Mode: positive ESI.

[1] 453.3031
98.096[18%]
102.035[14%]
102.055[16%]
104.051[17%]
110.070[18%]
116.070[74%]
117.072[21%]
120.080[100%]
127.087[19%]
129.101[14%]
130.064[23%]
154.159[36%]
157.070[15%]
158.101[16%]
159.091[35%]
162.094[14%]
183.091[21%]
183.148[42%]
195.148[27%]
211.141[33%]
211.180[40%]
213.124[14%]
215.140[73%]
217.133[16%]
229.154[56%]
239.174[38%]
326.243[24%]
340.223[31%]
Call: Best ion formula, uncertain: C23H41N4O5+. A better scan would help confirm this. Confidence 0.76. Eluted at 5.6 min.
Assigned peaks: 98.096 = C6H12N+ | 102.055 = C4H8NO2+ | 110.070 = C5H8N3+ | 116.070 = C5H10NO2+ | 127.087 = C6H11N2O+ | 129.101 = C6H13N2O+ | 130.064 = C9H8N+ | 154.159 = C10H20N+ | 157.070 = C5H9N4O2+ | 159.091 = C10H11N2+ | 183.091 = C12H11N2+ | 183.148 = C10H19N2O+ | 195.148 = C11H19N2O+ | 211.180 = C12H23N2O+ | 217.133 = C13H17N2O+ | 229.154 = C11H21N2O3+ | 239.174 = C13H23N2O2+

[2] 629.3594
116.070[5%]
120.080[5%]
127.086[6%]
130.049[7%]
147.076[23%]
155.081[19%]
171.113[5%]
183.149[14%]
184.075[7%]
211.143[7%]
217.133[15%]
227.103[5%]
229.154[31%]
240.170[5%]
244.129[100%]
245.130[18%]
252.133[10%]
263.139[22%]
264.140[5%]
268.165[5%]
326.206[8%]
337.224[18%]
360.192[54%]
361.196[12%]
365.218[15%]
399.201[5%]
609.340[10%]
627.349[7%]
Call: C32H49N6O7+; most likely C32H48N6O7 as [M+H]+. No structure assigned. Confidence 0.77. Eluted at 5.6 min.
Assigned peaks: 116.070 = C5H10NO2+ | 127.086 = C6H11N2O+ | 130.049 = C5H8NO3+ | 147.076 = C5H11N2O3+ | 155.081 = C7H11N2O2+ | 171.113 = C8H15N2O2+ | 183.149 = C10H19N2O+ | 184.075 = C12H10NO+ | 211.143 = C11H19N2O2+ | 217.133 = C13H17N2O+ | 229.154 = C11H21N2O3+ | 240.170 = C12H22N3O2+ | 252.133 = C12H18N3O3+ | 268.165 = C13H22N3O3+ | 399.201 = C21H27N4O4+

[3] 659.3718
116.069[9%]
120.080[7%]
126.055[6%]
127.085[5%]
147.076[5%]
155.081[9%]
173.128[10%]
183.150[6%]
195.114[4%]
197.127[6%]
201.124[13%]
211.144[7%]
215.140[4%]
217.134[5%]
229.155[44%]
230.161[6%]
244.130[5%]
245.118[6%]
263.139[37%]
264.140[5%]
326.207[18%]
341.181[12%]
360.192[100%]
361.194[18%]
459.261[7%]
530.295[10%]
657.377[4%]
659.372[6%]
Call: C33H51N6O8+; most likely C33H50N6O8 as [M+H]+. No structure assigned. Class: Polypeptides. Confidence 0.86. Eluted at 5.6 min.
Assigned peaks: 116.069 = C5H10NO2+ | 126.055 = C6H8NO2+ | 127.085 = C6H11N2O+ | 147.076 = C5H11N2O3+ | 155.081 = C7H11N2O2+ | 173.128 = C8H17N2O2+ | 195.114 = C15H15+ | 197.127 = C10H17N2O2+ | 201.124 = C9H17N2O3+ | 211.144 = C11H19N2O2+ | 217.134 = C13H17N2O+ | 459.261 = C24H35N4O5+ | 659.372 = C33H51N6O8+ precursor

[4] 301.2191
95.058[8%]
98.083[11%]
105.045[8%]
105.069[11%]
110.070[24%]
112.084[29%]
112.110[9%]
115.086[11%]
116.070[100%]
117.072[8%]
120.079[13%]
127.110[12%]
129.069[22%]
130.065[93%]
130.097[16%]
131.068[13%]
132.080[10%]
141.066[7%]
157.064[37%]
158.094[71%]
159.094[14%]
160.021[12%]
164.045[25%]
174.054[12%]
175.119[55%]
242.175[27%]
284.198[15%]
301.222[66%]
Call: C14H29N4O3+; most likely C14H28N4O3 as [M+H]+. No structure assigned. Confidence 0.73. Eluted at 5.6 min.
Assigned peaks: 95.058 = C5H7N2+ | 105.045 = C6H5N2+ (loss of C8H24N2O3) | 105.069 = C8H9+ (loss of C6H20N4O3) | 110.070 = C5H8N3+ (loss of C9H21NO3) | 112.084 = C5H10N3+ (loss of C9H19NO3) | 112.110 = C7H14N+ (loss of C7H15N3O3) | 115.086 = C5H11N2O+ (loss of C9H18N2O2) | 116.070 = C5H10NO2+ (loss of C9H19N3O) | 127.110 = C8H15O+ (loss of C6H14N4O2) | 129.069 = C10H9+ (loss of C4H20N4O3) | 130.065 = C9H8N+ (loss of C5H21N3O3) | 130.097 = C5H12N3O+ (loss of C9H17NO2) | 132.080 = C9H10N+ (loss of C5H19N3O3) | 141.066 = C6H9N2O2+ (loss of C8H20N2O) | 157.064 = C11H9O+ (loss of C3H20N4O2) | 242.175 = C13H24NO3+ (loss of CH5N3) | 284.198 = C14H26N3O3+ (loss of NH3) | 301.222 = C14H29N4O3+ precursor

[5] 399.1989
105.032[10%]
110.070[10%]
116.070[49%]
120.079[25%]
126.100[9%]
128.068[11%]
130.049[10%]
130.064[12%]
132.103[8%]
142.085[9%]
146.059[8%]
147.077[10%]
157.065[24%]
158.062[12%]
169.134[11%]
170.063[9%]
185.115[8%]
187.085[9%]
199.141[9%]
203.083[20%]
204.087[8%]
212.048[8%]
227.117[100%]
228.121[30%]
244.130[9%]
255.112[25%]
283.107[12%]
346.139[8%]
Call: Low-mass fragments fit 116.070 C5H10NO2+. Ranked ion formulas (unconfirmed): C21H27N4O4+ (92% of fragment height). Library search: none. Eluted at 5.7 min.

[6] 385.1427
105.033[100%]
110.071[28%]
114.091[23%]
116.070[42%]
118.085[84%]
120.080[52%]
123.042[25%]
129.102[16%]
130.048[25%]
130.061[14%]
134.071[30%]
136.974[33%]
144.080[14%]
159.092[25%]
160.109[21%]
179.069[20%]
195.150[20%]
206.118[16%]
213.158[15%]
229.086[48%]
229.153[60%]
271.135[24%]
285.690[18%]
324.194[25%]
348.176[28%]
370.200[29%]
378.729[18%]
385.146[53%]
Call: Low-mass fragments fit 118.085 C5H12NO2+, 116.070 C5H10NO2+. Formula: undetermined. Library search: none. Eluted at 5.7 min.

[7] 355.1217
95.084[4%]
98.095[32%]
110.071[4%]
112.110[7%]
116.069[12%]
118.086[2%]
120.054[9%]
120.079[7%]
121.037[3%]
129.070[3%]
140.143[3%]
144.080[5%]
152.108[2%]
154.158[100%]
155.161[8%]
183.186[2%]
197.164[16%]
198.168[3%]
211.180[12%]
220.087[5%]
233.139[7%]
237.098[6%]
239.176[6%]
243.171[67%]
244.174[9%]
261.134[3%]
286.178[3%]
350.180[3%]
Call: Low-mass fragments fit 154.158 C10H20N+, 116.069 C5H10NO2+, 112.110 C7H14N+, 98.095 C6H12N+. Ranked ion formulas (unconfirmed): C16H24N2O3PS+ (89% of fragment height). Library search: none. Eluted at 5.7 min.

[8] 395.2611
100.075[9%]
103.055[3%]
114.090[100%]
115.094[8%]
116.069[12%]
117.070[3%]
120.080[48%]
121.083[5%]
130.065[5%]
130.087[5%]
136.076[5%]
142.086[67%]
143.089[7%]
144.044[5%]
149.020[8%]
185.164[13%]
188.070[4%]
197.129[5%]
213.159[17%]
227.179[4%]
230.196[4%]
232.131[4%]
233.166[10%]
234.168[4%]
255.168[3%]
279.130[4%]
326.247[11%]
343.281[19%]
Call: Best ion formula, uncertain: C20H35N4O4+. Confidence 0.59. Eluted at 5.8 min.
Assigned peaks: 100.075 = C5H10NO+ | 114.090 = C6H12NO+ | 116.069 = C5H10NO2+ | 130.065 = C9H8N+ | 130.087 = C6H12NO2+ | 136.076 = C8H10NO+ | 142.086 = C7H12NO2+ | 144.044 = C9H6NO+ | 185.164 = C10H21N2O+ | 188.070 = C11H10NO2+ | 197.129 = C10H17N2O2+ (loss of C10H18N2O2) | 213.159 = C11H21N2O2+ (loss of C9H14N2O2) | 227.179 = C17H23+ (loss of C3H12N4O4) | 233.166 = C14H21N2O+ (loss of C6H14N2O3)

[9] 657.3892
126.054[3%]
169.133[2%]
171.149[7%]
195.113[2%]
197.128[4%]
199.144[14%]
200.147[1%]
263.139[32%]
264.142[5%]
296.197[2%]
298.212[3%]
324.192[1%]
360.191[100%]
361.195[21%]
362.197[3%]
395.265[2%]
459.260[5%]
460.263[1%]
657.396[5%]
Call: Likely CC(C)C(N)C(=O)NC(C(=O)NC(C(=O)N1CCCC1C(=O)N1CCCC1C(=O)NC(Cc1ccccc1)C(=O)O)C(C)C)C(C)C or a close isomer (C34H52N6O7, [M+H]+). Class: Polypeptides. Confidence 0.72. Eluted at 5.8 min.
Assigned peaks: 171.149 = C9H19N2O+ | 197.128 = C10H17N2O2+ | 199.144 = C10H19N2O2+ | 459.260 = C24H35N4O5+ (loss of C10H18N2O2) | 657.396 = C34H53N6O7+ precursor
Structure candidates for C34H52N6O7 [M+H]+, most likely first: CC(C)C(N)C(=O)NC(C(=O)NC(C(=O)N1CCCC1C(=O)N1CCCC1C(=O)NC(Cc1ccccc1)C(=O)O)C(C)C)C(C)C (0.72) | not listed (0.28)

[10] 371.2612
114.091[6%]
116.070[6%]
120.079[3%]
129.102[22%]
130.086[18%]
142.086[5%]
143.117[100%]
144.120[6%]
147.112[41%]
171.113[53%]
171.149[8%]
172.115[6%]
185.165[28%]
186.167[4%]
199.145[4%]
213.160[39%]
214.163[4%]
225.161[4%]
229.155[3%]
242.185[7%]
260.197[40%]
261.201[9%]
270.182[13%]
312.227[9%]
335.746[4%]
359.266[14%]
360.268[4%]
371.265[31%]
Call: Low-mass fragments fit 116.070 C5H10NO2+. Ranked ion formulas (unconfirmed): C18H35N4O4+ (92% of fragment height). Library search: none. Eluted at 5.8 min.

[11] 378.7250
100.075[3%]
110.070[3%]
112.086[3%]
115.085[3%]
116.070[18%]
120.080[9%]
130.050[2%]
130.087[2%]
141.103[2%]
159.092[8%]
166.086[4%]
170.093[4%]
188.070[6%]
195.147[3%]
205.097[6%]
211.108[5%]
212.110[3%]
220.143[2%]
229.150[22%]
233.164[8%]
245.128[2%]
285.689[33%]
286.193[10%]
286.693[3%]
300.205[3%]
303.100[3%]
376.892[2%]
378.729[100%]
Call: Low-mass fragments fit 141.103 C7H13N2O+, 130.087 C6H12NO2+, 116.070 C5H10NO2+, 115.085 C5H11N2O+. Formula: undetermined. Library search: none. Eluted at 5.8 min.

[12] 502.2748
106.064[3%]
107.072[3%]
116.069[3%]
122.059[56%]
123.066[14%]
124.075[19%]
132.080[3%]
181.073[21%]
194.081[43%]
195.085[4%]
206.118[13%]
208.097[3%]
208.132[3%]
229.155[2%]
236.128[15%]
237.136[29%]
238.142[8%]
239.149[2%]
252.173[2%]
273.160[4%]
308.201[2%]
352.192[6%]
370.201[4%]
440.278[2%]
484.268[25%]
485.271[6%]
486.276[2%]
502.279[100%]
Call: Losses from the precursor: H2O to 484.268. Ranked ion formulas (unconfirmed): C28H40NO7+ (100% of fragment height); C23H40N3O9+ (100% of fragment height). Assuming C28H40NO7+: assigned ions: 484.268 C28H38NO6+, 440.278 C27H38NO4+, 370.201 C22H28NO4+, 352.192 C22H26NO3+, 273.160 C21H21+, 239.149 C10H23O6+, 238.142 C13H20NO3+, 236.128 C13H18NO3+, 208.132 C12H18NO2+, 208.097 C11H14NO3+, 206.118 C12H16NO2+, 194.081 C10H12NO3+, 132.080 C9H10N+, 124.075 C7H10NO+, 122.059 C7H8NO+, 116.069 C5H10NO2+, 106.064 C7H8N+. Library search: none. Eluted at 5.8 min.

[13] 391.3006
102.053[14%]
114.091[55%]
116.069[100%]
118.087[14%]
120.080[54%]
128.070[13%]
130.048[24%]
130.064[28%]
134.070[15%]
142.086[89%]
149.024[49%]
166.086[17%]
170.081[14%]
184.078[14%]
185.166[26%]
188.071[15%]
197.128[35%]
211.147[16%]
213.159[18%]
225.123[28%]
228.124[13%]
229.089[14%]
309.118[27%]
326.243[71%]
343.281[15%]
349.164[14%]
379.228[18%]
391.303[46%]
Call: Low-mass fragments fit 118.087 C5H12NO2+, 116.069 C5H10NO2+, 102.053 C4H8NO2+. Formula: undetermined. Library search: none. Eluted at 5.8 min.

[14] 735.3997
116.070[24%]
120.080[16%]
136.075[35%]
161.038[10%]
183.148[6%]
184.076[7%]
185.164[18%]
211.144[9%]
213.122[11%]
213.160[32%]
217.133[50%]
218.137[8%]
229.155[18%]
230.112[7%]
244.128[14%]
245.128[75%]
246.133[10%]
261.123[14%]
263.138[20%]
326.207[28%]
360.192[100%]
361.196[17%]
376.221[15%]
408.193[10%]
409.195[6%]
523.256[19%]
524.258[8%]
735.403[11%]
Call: [M+H]+ of C39H54N6O8; a weak lead is CC(C)CC(N)C(=O)NC(C(=O)NC(Cc1ccc(O)cc1)C(=O)N1CCCC1C(=O)NC(Cc1ccccc1)C(=O)N1CCCC1C(=O)O)C(C)C or something close to it. Class: Polypeptides. Confidence 0.52. Eluted at 5.9 min.
Assigned peaks: 116.070 = C5H10NO2+ | 136.075 = C8H10NO+ | 183.148 = C10H19N2O+ | 184.076 = C12H10NO+ | 185.164 = C10H21N2O+ | 211.144 = C11H19N2O2+ | 213.122 = C10H17N2O3+ | 213.160 = C11H21N2O2+ | 217.133 = C13H17N2O+ | 230.112 = C9H16N3O4+ | 244.128 = C10H18N3O4+ | 263.138 = C14H19N2O3+ | 523.256 = C28H35N4O6+ | 735.403 = C39H55N6O8+ precursor
Structure candidates for C39H54N6O8 [M+H]+, most likely first: CC(C)CC(N)C(=O)NC(C(=O)NC(Cc1ccc(O)cc1)C(=O)N1CCCC1C(=O)NC(Cc1ccccc1)C(=O)N1CCCC1C(=O)O)C(C)C (0.38) | CCC(C)C(NC(=O)C(N)C(C)C)C(=O)NC(Cc1ccc(O)cc1)C(=O)N1CCCC1C(=O)NC(Cc1ccccc1)C(=O)N1CCCC1C(=O)O (in silico) (0.03) | not listed (0.59)

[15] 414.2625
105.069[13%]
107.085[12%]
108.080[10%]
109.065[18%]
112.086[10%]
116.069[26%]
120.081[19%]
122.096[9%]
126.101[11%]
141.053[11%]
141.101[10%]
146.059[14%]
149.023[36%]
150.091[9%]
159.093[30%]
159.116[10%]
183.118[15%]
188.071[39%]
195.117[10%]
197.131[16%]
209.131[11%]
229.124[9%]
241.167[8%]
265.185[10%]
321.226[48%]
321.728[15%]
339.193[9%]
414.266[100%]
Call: Low-mass fragments fit 122.096 C8H12N+, 116.069 C5H10NO2+. Formula: undetermined. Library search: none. Eluted at 5.9 min.

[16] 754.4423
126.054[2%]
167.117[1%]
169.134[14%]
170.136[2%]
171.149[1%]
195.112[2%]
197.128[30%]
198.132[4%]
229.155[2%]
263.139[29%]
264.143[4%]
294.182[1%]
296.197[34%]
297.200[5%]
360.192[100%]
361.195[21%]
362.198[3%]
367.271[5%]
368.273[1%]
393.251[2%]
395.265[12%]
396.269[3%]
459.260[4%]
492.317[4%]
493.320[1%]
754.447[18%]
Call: C39H60N7O8+; most likely C39H59N7O8 as [M+H]+. No structure assigned. Class: Polypeptides. Confidence 0.89. Eluted at 5.9 min.
Assigned peaks: 169.134 = C9H17N2O+ | 197.128 = C10H17N2O2+ | 754.447 = C39H60N7O8+ precursor
Structure candidates for C39H59N7O8 [M+H]+, most likely first: CC(C)C(N)C(=O)N1CCCC1C(=O)NC(C(=O)NC(C(=O)N1CCCC1C(=O)N1CCCC1C(=O)NC(Cc1ccccc1)C(=O)O)C(C)C)C(C)C (in silico) (0.12) | not listed (0.88)

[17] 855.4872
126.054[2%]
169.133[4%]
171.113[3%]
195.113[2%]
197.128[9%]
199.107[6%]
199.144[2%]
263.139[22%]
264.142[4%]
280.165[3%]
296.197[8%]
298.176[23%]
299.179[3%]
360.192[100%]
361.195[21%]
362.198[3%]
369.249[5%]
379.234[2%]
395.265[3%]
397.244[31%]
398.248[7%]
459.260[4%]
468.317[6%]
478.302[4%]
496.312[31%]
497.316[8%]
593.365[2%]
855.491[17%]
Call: [M+H]+ of C43H66N8O10; a weak lead is CC(C)C(NC(=O)C(NC(=O)C1CCCN1C(=O)C(N)C(C)O)C(C)C)C(=O)NC(C(=O)N1CCCC1C(=O)N1CCCC1C(=O)NC(Cc1ccccc1)C(=O)O)C(C)C or something close to it. Class: Polypeptides. Confidence 0.62. Eluted at 5.9 min.
Assigned peaks: 197.128 = C10H17N2O2+ | 199.107 = C9H15N2O3+ | 855.491 = C43H67N8O10+ precursor
Structure candidates for C43H66N8O10 [M+H]+, most likely first: CC(C)C(NC(=O)C(NC(=O)C1CCCN1C(=O)C(N)C(C)O)C(C)C)C(=O)NC(C(=O)N1CCCC1C(=O)N1CCCC1C(=O)NC(Cc1ccccc1)C(=O)O)C(C)C (0.62) | not listed (0.38)

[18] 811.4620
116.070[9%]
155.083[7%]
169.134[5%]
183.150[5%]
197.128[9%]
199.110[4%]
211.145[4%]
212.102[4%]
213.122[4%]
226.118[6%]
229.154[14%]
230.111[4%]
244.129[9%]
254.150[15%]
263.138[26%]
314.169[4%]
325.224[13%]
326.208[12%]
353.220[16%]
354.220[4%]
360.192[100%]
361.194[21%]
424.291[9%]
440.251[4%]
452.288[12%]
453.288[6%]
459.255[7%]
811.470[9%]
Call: Best ion formula, uncertain: C41H63N8O9+. Confidence 0.76. Eluted at 6.0 min.
Assigned peaks: 116.070 = C5H10NO2+ | 155.083 = C12H11+ | 169.134 = C9H17N2O+ | 183.150 = C10H19N2O+ | 197.128 = C10H17N2O2+ | 212.102 = C9H14N3O3+ | 226.118 = C10H16N3O3+ | 229.154 = C11H21N2O3+ | 811.470 = C41H63N8O9+ precursor

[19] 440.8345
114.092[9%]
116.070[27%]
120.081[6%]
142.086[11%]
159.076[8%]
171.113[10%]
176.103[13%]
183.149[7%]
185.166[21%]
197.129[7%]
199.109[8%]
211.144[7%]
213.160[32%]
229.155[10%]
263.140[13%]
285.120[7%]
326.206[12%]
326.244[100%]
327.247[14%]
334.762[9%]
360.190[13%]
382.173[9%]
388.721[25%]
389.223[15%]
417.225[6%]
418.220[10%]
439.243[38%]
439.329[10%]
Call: Low-mass fragments fit 116.070 C5H10NO2+. Formula: undetermined. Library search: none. Eluted at 6.0 min.

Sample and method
Sample origin: Photorhabdus or Xenorhabdus
Mass spectrometer: impact
Preparation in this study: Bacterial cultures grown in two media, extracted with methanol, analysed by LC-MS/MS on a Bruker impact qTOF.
Extract: methanol
Method: Bruker impact qTOF LC-MS/MS
Material: bacterial culture extract
Study: PhotoXeno Thai screen
